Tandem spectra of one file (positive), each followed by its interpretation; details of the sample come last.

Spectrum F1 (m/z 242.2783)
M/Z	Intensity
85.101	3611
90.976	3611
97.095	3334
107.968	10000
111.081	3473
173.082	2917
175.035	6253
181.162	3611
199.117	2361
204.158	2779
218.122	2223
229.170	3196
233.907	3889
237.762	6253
No annotation. RT = 10.7 min

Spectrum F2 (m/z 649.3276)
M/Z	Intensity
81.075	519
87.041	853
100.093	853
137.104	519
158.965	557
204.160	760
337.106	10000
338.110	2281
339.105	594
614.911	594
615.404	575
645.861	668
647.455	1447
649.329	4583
Tentative composition C36H51NaO7P+. Another ion of the same compound would help confirm this. RT = 8.3 min

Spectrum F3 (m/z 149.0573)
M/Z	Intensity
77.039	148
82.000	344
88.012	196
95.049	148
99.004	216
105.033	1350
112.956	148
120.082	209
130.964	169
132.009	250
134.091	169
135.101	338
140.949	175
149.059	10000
Fragments with one fitting formula: 95.049 C6H7O+, 77.039 C6H5+. RT = 11.8 min

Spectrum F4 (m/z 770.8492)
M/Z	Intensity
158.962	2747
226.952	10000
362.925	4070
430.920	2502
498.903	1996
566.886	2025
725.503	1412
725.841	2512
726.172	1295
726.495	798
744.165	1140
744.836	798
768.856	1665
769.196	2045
Likely salt cluster ion: C11H7O18F6Na10+. This scan alone may not settle the call. Estimated probability 0.88. RT = 10.9 min

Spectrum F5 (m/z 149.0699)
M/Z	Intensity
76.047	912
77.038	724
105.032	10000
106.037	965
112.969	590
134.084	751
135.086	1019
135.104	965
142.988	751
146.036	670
Tentative composition C8H9N2O+. This scan alone may not settle the call. Estimated probability 0.78. RT = 11.9 min.
Peak assignments: m/z 77.038 C6H5+ (loss of C2H4N2O); m/z 105.032 C7H5O+ (loss of CH4N2)

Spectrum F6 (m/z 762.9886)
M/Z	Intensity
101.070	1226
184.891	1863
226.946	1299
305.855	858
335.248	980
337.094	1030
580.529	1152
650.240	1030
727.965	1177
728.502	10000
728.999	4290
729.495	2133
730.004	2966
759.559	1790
Mass differences fit H2S to 728.999. Fragments with one fitting formula: 101.070 C4H9N2O+. RT = 8.2 min

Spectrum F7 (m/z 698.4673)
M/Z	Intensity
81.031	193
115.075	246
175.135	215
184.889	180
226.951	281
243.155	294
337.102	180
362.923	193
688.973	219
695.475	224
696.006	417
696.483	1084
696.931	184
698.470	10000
Fragments with one fitting formula: 115.075 C6H11O2+. RT = 8.1 min

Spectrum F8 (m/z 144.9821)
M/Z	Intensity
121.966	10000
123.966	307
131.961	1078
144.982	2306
Likely inorganic or metal-containing ion. Estimated probability 0.80. RT = 9.5 min

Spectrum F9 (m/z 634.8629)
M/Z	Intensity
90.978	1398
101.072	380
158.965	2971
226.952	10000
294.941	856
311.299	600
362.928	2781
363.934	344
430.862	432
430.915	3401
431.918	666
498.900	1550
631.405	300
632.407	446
Likely inorganic or metal-containing ion. Estimated probability 0.80. RT = 10.9 min

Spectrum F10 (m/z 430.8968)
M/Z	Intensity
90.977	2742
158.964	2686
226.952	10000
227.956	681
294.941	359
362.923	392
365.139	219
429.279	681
Likely inorganic or metal-containing ion. Estimated probability 0.80. RT = 10.6 min

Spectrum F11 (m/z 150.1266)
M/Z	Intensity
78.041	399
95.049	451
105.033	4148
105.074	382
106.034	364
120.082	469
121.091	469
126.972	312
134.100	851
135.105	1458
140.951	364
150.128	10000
Tentative composition C10H16N+. RT = 12.9 min

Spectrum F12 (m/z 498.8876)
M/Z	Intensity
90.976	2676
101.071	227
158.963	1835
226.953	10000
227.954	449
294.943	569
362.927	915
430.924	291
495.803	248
Likely inorganic or metal-containing ion. Estimated probability 0.80. RT = 10.8 min

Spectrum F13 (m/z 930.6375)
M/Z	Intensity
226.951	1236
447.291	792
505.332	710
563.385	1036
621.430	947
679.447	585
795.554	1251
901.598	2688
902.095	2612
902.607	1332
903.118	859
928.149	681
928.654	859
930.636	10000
Mass differences fit C2H4 to 902.607. RT = 9.5 min

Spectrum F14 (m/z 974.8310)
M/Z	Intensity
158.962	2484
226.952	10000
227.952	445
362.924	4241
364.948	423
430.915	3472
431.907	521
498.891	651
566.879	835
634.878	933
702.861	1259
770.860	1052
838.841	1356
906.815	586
Tentative composition C58H113NNaO8+. Another ion of the same compound would help confirm this. Some main peaks are unassigned, so the spectrum may be mixed. RT = 11.0 min

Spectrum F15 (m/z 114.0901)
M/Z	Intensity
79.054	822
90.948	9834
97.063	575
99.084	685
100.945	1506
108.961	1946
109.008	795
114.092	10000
Likely inorganic or metal-containing ion. This scan alone may not settle the call. Estimated probability 0.55. RT = 11.7 min

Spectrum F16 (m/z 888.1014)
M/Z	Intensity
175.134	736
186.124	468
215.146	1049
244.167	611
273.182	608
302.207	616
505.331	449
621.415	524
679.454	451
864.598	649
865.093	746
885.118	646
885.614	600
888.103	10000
Unknown. RT = 9.4 min

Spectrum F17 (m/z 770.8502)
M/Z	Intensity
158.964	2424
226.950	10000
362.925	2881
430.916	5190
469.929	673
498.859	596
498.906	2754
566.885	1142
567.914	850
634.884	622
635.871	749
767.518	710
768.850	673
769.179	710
Likely salt cluster ion: C11H7O18F6Na10+. Estimated probability 0.90. RT = 10.4 min

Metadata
Source: Homo sapiens
MS platform: maXis
Study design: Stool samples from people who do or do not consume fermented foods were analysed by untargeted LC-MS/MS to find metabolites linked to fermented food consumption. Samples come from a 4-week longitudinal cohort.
Material: feces
Study: Danone fermentation study
